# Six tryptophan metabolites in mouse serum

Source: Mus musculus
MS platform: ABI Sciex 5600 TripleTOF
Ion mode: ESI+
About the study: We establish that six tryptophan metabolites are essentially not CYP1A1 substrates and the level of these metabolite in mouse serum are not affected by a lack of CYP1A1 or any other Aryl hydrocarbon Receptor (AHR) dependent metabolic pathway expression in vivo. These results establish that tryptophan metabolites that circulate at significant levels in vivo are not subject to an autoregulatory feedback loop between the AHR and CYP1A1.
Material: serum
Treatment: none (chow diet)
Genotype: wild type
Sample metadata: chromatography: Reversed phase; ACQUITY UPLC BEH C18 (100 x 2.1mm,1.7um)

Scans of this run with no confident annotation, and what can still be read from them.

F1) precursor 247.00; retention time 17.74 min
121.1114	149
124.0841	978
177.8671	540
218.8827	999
Reads as inorganic or metal-containing ion. This scan alone may not settle the call.

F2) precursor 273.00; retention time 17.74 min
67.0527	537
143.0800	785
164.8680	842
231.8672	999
Reads as inorganic or metal-containing ion. This scan alone may not settle the call.

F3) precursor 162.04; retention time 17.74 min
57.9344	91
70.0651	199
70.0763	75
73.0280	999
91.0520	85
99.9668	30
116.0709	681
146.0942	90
By mass alone: 73.0280 C3H5O2+.

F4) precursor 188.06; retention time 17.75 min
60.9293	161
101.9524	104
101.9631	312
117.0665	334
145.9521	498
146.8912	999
Reads as inorganic or metal-containing ion. This scan alone may not settle the call.

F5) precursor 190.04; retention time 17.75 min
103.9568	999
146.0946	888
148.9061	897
Reads as inorganic or metal-containing ion. This scan alone may not settle the call.

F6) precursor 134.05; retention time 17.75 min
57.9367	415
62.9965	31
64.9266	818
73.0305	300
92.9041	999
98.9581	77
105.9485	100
Reads as inorganic or metal-containing ion.

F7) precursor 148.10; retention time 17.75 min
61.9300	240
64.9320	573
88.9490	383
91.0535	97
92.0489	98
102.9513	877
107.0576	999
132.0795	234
Reads as inorganic or metal-containing ion. This scan alone may not settle the call.

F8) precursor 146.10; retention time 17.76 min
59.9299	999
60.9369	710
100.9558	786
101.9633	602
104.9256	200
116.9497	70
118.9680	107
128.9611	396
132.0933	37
Reads as inorganic or metal-containing ion.

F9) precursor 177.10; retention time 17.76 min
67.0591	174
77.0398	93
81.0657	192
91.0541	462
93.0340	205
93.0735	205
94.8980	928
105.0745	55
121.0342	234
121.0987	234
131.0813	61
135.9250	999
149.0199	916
Unassigned.

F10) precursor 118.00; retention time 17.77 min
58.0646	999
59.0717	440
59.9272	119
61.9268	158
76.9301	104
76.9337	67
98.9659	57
Reads as inorganic or metal-containing ion. This scan alone may not settle the call.

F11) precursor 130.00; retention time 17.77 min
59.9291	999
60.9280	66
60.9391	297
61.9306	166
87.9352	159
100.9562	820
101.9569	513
Reads as inorganic or metal-containing ion.

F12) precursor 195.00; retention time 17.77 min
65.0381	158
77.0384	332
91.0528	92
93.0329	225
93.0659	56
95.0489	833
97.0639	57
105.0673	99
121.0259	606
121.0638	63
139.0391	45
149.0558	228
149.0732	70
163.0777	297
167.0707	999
Unassigned.

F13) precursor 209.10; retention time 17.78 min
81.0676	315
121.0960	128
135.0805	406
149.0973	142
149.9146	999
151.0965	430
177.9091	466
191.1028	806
Reads as inorganic or metal-containing ion. This scan alone may not settle the call.

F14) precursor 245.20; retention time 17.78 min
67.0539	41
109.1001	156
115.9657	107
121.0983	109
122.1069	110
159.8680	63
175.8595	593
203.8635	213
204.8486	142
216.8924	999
Reads as inorganic or metal-containing ion.

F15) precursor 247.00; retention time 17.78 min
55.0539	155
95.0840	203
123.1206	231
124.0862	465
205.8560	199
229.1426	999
Reads as inorganic or metal-containing ion. This scan alone may not settle the call.

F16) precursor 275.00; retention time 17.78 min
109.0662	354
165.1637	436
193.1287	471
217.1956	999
Reads as inorganic or metal-containing ion. This scan alone may not settle the call.

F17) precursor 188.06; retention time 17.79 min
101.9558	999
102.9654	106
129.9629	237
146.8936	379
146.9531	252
Reads as inorganic or metal-containing ion. This scan alone may not settle the call.

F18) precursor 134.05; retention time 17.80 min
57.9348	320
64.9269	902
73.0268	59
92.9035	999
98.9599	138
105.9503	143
Reads as inorganic or metal-containing ion.

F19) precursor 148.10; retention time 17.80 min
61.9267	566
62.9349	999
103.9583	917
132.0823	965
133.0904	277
Reads as inorganic or metal-containing ion. This scan alone may not settle the call.
